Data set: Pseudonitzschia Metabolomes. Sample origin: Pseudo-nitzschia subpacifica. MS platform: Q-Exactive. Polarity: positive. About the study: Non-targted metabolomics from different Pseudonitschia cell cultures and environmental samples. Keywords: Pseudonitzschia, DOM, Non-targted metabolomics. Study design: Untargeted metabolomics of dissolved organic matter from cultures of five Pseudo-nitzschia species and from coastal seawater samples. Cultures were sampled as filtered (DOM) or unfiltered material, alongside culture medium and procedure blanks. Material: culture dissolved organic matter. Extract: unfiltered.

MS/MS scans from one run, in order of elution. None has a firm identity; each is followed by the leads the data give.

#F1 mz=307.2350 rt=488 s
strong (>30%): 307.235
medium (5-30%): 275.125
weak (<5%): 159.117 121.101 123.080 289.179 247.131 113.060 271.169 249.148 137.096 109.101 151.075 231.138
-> Composition C16H32N2NaO2+; not identified further. Another ion of the same compound would help confirm this.

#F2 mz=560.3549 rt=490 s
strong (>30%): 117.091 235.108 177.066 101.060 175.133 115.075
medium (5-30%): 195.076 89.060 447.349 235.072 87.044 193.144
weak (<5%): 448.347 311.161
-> Fragments with one fitting formula: 117.091 C6H13O2+, 115.075 C6H11O2+, 101.060 C5H9O2+, 89.060 C4H9O2+, 87.044 C4H7O2+. Commonly read as 89.060 (polyethylene glycol unit), though other structures fit. No confident formula. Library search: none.

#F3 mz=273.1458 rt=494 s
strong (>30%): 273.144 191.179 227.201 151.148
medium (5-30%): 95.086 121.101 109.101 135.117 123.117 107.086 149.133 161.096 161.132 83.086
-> Fragments with one fitting formula: 161.132 C12H17+, 151.148 C11H19+, 149.133 C11H17+, 135.117 C10H15+, 123.117 C9H15+, 121.101 C9H13+, 109.101 C8H13+, 107.086 C8H11+, 95.086 C7H11+, 83.086 C6H11+. No confident formula. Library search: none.

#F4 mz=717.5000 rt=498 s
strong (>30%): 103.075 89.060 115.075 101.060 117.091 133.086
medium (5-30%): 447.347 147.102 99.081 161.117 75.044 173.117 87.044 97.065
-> Fragments with one fitting formula: 173.117 C9H17O3+, 161.117 C8H17O3+, 147.102 C7H15O3+, 133.086 C6H13O3+, 117.091 C6H13O2+, 115.075 C6H11O2+, 103.075 C5H11O2+, 101.060 C5H9O2+, 99.081 C6H11O+, 97.065 C6H9O+, 89.060 C4H9O2+, 87.044 C4H7O2+, 75.044 C3H7O2+. Commonly read as 133.086 (polyethylene glycol unit), 89.060 (polyethylene glycol unit), though other structures fit. No confident formula. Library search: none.

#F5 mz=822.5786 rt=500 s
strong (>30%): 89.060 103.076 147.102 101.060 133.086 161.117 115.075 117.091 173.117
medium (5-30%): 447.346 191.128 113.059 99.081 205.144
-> Fragments with one fitting formula: 173.117 C9H17O3+, 161.117 C8H17O3+, 147.102 C7H15O3+, 133.086 C6H13O3+, 117.091 C6H13O2+, 115.075 C6H11O2+, 113.059 C6H9O2+, 103.076 C5H11O2+, 101.060 C5H9O2+, 99.081 C6H11O+, 89.060 C4H9O2+. Commonly read as 133.086 (polyethylene glycol unit), 89.060 (polyethylene glycol unit), though other structures fit. No confident formula. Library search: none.

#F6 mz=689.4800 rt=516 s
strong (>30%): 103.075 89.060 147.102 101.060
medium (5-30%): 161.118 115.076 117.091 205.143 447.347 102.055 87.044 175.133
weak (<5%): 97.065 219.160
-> Fragments with one fitting formula: 161.118 C8H17O3+, 147.102 C7H15O3+, 117.091 C6H13O2+, 115.076 C6H11O2+, 103.075 C5H11O2+, 102.055 C4H8NO2+, 101.060 C5H9O2+, 89.060 C4H9O2+, 87.044 C4H7O2+. Commonly read as 89.060 (polyethylene glycol unit), though other structures fit. No confident formula. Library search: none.

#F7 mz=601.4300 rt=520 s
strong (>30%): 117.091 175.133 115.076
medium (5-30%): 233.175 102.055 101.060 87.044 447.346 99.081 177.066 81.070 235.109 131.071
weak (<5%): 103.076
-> Fragments with one fitting formula: 131.071 C6H11O3+, 117.091 C6H13O2+, 115.076 C6H11O2+, 102.055 C4H8NO2+, 101.060 C5H9O2+, 99.081 C6H11O+, 87.044 C4H7O2+, 81.070 C6H9+. No confident formula. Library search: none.

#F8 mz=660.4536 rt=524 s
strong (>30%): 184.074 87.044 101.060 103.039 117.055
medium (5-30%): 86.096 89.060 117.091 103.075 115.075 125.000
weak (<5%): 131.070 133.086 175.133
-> Fragments with one fitting formula: 117.091 C6H13O2+, 117.055 C5H9O3+, 115.075 C6H11O2+, 103.075 C5H11O2+, 103.039 C4H7O3+, 101.060 C5H9O2+, 89.060 C4H9O2+, 87.044 C4H7O2+, 86.096 C5H12N+. Commonly read as 89.060 (polyethylene glycol unit), though other structures fit. No confident formula. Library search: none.

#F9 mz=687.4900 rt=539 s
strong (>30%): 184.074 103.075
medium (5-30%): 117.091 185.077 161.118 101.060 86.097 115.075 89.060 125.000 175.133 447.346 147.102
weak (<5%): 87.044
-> Fragments with one fitting formula: 161.118 C8H17O3+, 147.102 C7H15O3+, 117.091 C6H13O2+, 115.075 C6H11O2+, 103.075 C5H11O2+, 101.060 C5H9O2+, 89.060 C4H9O2+, 86.097 C5H12N+. No confident formula. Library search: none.

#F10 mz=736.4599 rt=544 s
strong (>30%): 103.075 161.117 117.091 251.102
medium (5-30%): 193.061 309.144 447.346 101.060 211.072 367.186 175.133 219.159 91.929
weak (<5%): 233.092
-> Fragments with one fitting formula: 161.117 C8H17O3+, 117.091 C6H13O2+, 103.075 C5H11O2+, 101.060 C5H9O2+. No confident formula. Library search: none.

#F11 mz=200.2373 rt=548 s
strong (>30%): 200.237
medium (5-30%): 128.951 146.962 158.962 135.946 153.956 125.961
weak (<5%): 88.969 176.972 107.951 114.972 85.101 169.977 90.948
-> Ion formula probably C13H30N+. This spectrum alone may not be enough to confirm it.

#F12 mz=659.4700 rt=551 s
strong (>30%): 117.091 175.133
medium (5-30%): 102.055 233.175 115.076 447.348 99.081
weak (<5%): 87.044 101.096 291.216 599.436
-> Fragments with one fitting formula: 117.091 C6H13O2+, 115.076 C6H11O2+, 102.055 C4H8NO2+, 99.081 C6H11O+. No confident formula. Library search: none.

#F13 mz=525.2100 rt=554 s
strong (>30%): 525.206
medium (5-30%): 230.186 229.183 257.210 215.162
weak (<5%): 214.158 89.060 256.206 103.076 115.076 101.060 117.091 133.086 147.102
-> Fragments with one fitting formula: 147.102 C7H15O3+, 133.086 C6H13O3+, 117.091 C6H13O2+, 115.076 C6H11O2+, 103.076 C5H11O2+, 101.060 C5H9O2+, 89.060 C4H9O2+. Commonly read as 89.060 (polyethylene glycol unit), though other structures fit. No confident formula. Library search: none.

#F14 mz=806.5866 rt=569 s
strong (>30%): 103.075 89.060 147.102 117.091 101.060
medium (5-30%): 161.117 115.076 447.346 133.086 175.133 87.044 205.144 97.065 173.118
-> Ion formula probably C39H84NO15+.
Peak assignments: 205.144: C10H21O4+; 175.133: C9H19O3+; 173.118: C9H17O3+; 161.117: C8H17O3+; 147.102: C7H15O3+; 133.086: C6H13O3+; 117.091: C6H13O2+; 115.076: C6H11O2+; 103.075: C5H11O2+; 101.060: C5H9O2+; 97.065: C6H9O+; 89.060: C4H9O2+; 87.044: C4H7O2+

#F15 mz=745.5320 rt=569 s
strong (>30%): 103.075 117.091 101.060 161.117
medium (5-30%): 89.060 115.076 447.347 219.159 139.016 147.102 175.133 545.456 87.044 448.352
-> Fragments with one fitting formula: 161.117 C8H17O3+, 147.102 C7H15O3+, 117.091 C6H13O2+, 115.076 C6H11O2+, 103.075 C5H11O2+, 101.060 C5H9O2+, 89.060 C4H9O2+, 87.044 C4H7O2+. Commonly read as 89.060 (polyethylene glycol unit), though other structures fit. Candidate ion formulas, none certain: C38H73N4O10+ 0.15. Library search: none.

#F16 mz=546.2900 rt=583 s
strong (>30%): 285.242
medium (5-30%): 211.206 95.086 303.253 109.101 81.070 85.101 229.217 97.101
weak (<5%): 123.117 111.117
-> Candidate ion formulas, none certain: C26H44NO11+ 0.53. Under C26H44NO11+: fragment formulas: 303.253 C17H35O4+, 285.242 C17H33O3+, 229.217 C14H29O2+, 211.206 C14H27O+, 123.117 C9H15+, 109.101 C8H13+, 97.101 C7H13+, 95.086 C7H11+, 85.101 C6H13+, 81.070 C6H9+. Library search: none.

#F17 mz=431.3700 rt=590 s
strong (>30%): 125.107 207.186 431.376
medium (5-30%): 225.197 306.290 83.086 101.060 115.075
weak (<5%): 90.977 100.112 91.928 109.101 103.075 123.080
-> Fragments with one fitting formula: 125.107 C7H13N2+, 115.075 C6H11O2+, 101.060 C5H9O2+, 83.086 C6H11+. No confident formula. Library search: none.

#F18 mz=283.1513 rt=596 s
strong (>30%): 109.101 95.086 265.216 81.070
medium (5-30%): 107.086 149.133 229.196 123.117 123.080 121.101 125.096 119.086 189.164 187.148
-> Fragments with one fitting formula: 125.096 C8H13O+, 123.117 C9H15+, 121.101 C9H13+, 119.086 C9H11+, 109.101 C8H13+, 107.086 C8H11+, 95.086 C7H11+, 81.070 C6H9+. No confident formula. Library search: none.

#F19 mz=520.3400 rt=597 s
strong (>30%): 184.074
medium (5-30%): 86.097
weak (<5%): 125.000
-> Likely the lipid LPC 18:2 (C26H50NO7P, [M+H]+).
Peak assignments: 184.074: C5H15NO4P+; 125.000: C2H6O4P+; 86.097: C5H12N+

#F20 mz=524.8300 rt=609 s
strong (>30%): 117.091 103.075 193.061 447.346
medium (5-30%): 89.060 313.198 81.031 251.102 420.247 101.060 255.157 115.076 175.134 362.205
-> Fragments with one fitting formula: 117.091 C6H13O2+, 115.076 C6H11O2+, 103.075 C5H11O2+, 101.060 C5H9O2+, 89.060 C4H9O2+. Commonly read as 89.060 (polyethylene glycol unit), though other structures fit. No confident formula. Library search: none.

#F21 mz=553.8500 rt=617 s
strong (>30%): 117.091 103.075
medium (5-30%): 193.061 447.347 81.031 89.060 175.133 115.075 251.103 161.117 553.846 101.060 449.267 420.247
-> Fragments with one fitting formula: 161.117 C8H17O3+, 117.091 C6H13O2+, 115.075 C6H11O2+, 103.075 C5H11O2+, 101.060 C5H9O2+, 89.060 C4H9O2+. Commonly read as 89.060 (polyethylene glycol unit), though other structures fit. No confident formula. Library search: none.

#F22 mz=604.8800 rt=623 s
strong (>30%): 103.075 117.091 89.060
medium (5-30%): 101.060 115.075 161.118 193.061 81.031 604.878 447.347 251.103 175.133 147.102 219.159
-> Fragments with one fitting formula: 161.118 C8H17O3+, 147.102 C7H15O3+, 117.091 C6H13O2+, 115.075 C6H11O2+, 103.075 C5H11O2+, 101.060 C5H9O2+, 89.060 C4H9O2+. Commonly read as 89.060 (polyethylene glycol unit), though other structures fit. No confident formula. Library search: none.

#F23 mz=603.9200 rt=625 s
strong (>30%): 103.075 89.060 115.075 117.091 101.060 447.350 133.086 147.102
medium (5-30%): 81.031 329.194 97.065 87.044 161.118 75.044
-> Fragments with one fitting formula: 161.118 C8H17O3+, 147.102 C7H15O3+, 133.086 C6H13O3+, 117.091 C6H13O2+, 115.075 C6H11O2+, 103.075 C5H11O2+, 101.060 C5H9O2+, 97.065 C6H9O+, 89.060 C4H9O2+, 87.044 C4H7O2+, 75.044 C3H7O2+. Commonly read as 133.086 (polyethylene glycol unit), 89.060 (polyethylene glycol unit), though other structures fit. No confident formula. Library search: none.

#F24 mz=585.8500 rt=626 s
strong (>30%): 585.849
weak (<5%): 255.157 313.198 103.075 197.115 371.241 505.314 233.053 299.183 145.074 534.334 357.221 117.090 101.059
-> Fragments with one fitting formula: 103.075 C5H11O2+. No confident formula. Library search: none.

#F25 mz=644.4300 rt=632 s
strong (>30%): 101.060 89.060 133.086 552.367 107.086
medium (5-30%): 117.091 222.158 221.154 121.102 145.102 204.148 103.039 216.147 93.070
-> Fragments with one fitting formula: 145.102 C11H13+, 133.086 C6H13O3+, 121.102 C9H13+, 117.091 C6H13O2+, 107.086 C8H11+, 103.039 C4H7O3+, 101.060 C5H9O2+, 93.070 C7H9+, 89.060 C4H9O2+. Commonly read as 133.086 (polyethylene glycol unit), 89.060 (polyethylene glycol unit), though other structures fit. No confident formula. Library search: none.

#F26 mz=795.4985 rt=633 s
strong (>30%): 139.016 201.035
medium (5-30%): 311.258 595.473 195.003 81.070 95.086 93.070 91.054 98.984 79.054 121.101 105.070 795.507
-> Fragments with one fitting formula: 121.101 C9H13+, 105.070 C8H9+, 95.086 C7H11+, 93.070 C7H9+, 91.054 C7H7+, 81.070 C6H9+, 79.054 C6H7+. No confident formula. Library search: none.

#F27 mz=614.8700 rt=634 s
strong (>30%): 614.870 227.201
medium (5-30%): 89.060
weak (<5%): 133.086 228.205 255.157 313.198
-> Fragments with one fitting formula: 133.086 C6H13O3+, 89.060 C4H9O2+. Commonly read as 89.060 (polyethylene glycol unit), though other structures fit. No confident formula. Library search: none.

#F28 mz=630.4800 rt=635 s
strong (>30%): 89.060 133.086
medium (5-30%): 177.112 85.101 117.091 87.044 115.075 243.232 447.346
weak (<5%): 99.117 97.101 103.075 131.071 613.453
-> [M+NH4]+ of C31H64O11; a weak lead is CCCCCCCCCCCOCCOCCOCCOCCOCCOCCOCCOCCOCCOCCO or something close to it.
Chance of each structure for C31H64O11 [M+NH4]+: CCCCCCCCCCCOCCOCCOCCOCCOCCOCCOCCOCCOCCOCCO, p=57%; none of these, p=43%
Peak assignments: 243.232: C15H31O2+; 177.112: C8H17O4+; 133.086: C6H13O3+; 117.091: C6H13O2+; 115.075: C6H11O2+; 99.117: C7H15+; 89.060: C4H9O2+; 87.044: C4H7O2+; 85.101: C6H13+

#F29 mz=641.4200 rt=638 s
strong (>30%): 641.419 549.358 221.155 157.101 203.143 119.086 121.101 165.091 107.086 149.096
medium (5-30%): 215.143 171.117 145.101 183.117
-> Composition C42H57O5+; not identified further. Likely class: Prenol lipids.
Chance of each structure for C42H58O6 [M+H-H2O]+: Fucoxanthin, CC(=O)OC1CC(C)(C)C(=C=CC(C)=CC=CC(C)=CC=CC=C(C)C=CC=C(C)C(=O)CC23OC2(C)CC(O)CC3(C)C)C(C)(O)C1, p=23%; none of these, p=77%
Peak assignments: 641.419: C42H57O5+ precursor; 549.358: C35H49O5+ loss of C7H8; 221.155: C14H21O2+; 215.143: C15H19O+; 203.143: C14H19O+; 183.117: C14H15+; 171.117: C13H15+; 165.091: C10H13O2+; 157.101: C12H13+; 149.096: C10H13O+; 145.101: C11H13+; 121.101: C9H13+; 119.086: C9H11+; 107.086: C8H11+
